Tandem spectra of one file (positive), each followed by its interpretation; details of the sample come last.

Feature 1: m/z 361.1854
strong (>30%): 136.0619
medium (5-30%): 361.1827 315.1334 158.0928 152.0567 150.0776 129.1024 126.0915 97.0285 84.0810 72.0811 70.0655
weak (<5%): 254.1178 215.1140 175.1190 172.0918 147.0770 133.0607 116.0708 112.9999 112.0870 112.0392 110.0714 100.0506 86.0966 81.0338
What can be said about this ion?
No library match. No formula scored well. By mass alone: 158.0928 C6H12N3O2+, 150.0776 C6H8N5+, 136.0619 C5H6N5+, 129.1024 C6H13N2O+, 126.0915 C7H12NO+, 97.0285 C5H5O2+, 84.0810 C5H10N+, 72.0811 C4H10N+, 70.0655 C4H8N+. Commonly read as 136.0619 (protonated adenine), though other structures fit. Retention 0.3 min.

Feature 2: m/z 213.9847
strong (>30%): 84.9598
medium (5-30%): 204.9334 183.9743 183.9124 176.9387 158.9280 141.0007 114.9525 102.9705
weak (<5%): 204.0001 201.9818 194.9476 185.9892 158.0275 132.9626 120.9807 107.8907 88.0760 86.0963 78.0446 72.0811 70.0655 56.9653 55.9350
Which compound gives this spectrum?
Reads as inorganic or metal-containing ion. (p = 0.65). Retention 1.1 min.

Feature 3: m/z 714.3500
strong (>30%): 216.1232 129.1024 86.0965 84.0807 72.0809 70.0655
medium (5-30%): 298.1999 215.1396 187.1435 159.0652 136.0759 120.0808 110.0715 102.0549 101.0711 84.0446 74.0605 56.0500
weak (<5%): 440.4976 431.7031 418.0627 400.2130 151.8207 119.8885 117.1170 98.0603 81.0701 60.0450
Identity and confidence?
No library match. No formula scored well. By mass alone: 136.0759 C8H10NO+, 129.1024 C6H13N2O+, 120.0808 C8H10N+, 110.0715 C5H8N3+, 102.0549 C4H8NO2+, 101.0711 C4H9N2O+, 86.0965 C5H12N+, 84.0807 C5H10N+, 84.0446 C4H6NO+, 74.0605 C3H8NO+, 72.0809 C4H10N+, 70.0655 C4H8N+, 56.0500 C3H6N+. Commonly read as 136.0759 (tyrosine immonium), 120.0808 (phenylalanine immonium), 110.0715 (histidine immonium), though other structures fit. Retention 3.1 min.

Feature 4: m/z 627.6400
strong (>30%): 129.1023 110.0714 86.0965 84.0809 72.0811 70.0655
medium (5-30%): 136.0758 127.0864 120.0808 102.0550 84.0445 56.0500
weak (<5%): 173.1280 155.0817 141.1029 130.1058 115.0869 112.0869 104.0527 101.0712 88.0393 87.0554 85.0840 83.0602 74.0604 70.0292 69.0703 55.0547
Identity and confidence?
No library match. Tentative formulas, best first: C39H83N2O3+, score 0.53. If right, neutral C39H82N2O3, [M+H]+. Under C39H83N2O3+: fragments: 129.1023 C6H13N2O+, 127.0864 C6H11N2O+, 120.0808 C8H10N+, 102.0550 C4H8NO2+, 88.0393 C3H6NO2+, 87.0554 C3H7N2O+, 86.0965 C5H12N+, 84.0809 C5H10N+, 84.0445 C4H6NO+, 72.0811 C4H10N+, 70.0655 C4H8N+, 56.0500 C3H6N+. Retention 3.2 min.

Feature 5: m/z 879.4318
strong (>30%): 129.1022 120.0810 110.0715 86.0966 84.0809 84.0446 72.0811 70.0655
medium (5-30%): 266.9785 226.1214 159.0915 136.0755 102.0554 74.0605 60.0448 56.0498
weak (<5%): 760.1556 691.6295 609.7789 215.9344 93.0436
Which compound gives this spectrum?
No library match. No formula scored well. By mass alone: 159.0915 C10H11N2+, 136.0755 C8H10NO+, 129.1022 C6H13N2O+, 120.0810 C8H10N+, 110.0715 C5H8N3+, 102.0554 C4H8NO2+, 86.0966 C5H12N+, 84.0809 C5H10N+, 84.0446 C4H6NO+, 74.0605 C3H8NO+, 72.0811 C4H10N+, 70.0655 C4H8N+, 60.0448 C2H6NO+, 56.0498 C3H6N+. Commonly read as 120.0810 (phenylalanine immonium), 110.0715 (histidine immonium), 86.0966 (leucine or isoleucine immonium), though other structures fit. Retention 3.5 min.

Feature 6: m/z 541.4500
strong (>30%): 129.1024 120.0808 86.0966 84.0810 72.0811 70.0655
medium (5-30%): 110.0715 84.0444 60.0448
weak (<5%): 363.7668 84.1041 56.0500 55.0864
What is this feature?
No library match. No formula scored well. By mass alone: 129.1024 C6H13N2O+, 120.0808 C8H10N+, 110.0715 C5H8N3+, 86.0966 C5H12N+, 84.0810 C5H10N+, 84.0444 C4H6NO+, 72.0811 C4H10N+, 70.0655 C4H8N+, 60.0448 C2H6NO+. Commonly read as 120.0808 (phenylalanine immonium), 110.0715 (histidine immonium), 86.0966 (leucine or isoleucine immonium), though other structures fit. Retention 3.7 min.

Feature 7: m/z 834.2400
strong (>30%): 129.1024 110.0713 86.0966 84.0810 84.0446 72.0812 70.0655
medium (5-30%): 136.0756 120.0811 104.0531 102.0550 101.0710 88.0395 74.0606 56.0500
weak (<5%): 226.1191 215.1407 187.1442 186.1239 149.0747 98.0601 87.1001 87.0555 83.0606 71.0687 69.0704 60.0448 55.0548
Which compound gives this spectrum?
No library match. No formula scored well. By mass alone: 136.0756 C8H10NO+, 129.1024 C6H13N2O+, 120.0811 C8H10N+, 110.0713 C5H8N3+, 102.0550 C4H8NO2+, 101.0710 C4H9N2O+, 88.0395 C3H6NO2+, 86.0966 C5H12N+, 84.0810 C5H10N+, 84.0446 C4H6NO+, 74.0606 C3H8NO+, 72.0812 C4H10N+, 70.0655 C4H8N+, 56.0500 C3H6N+. Commonly read as 136.0756 (tyrosine immonium), 120.0811 (phenylalanine immonium), 110.0713 (histidine immonium), though other structures fit. Retention 3.8 min.

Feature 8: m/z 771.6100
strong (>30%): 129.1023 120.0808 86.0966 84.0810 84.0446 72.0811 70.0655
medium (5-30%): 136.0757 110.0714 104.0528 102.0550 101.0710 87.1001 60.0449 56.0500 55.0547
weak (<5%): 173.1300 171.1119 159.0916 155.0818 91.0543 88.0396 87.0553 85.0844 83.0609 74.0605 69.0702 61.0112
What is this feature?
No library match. No formula scored well. By mass alone: 136.0757 C8H10NO+, 129.1023 C6H13N2O+, 120.0808 C8H10N+, 110.0714 C5H8N3+, 102.0550 C4H8NO2+, 101.0710 C4H9N2O+, 86.0966 C5H12N+, 84.0810 C5H10N+, 84.0446 C4H6NO+, 72.0811 C4H10N+, 70.0655 C4H8N+, 60.0449 C2H6NO+, 56.0500 C3H6N+, 55.0547 C4H7+. Commonly read as 136.0757 (tyrosine immonium), 120.0808 (phenylalanine immonium), 110.0714 (histidine immonium), though other structures fit. Retention 3.9 min.

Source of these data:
Organism: Mus musculus
Mass spectrometer: Q Exactive
Preparation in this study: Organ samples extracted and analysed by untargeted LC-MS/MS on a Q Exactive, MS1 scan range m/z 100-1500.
Sample metadata: sex: female; material: spleen
Study: ABX 3D Mouse Plates 22-28
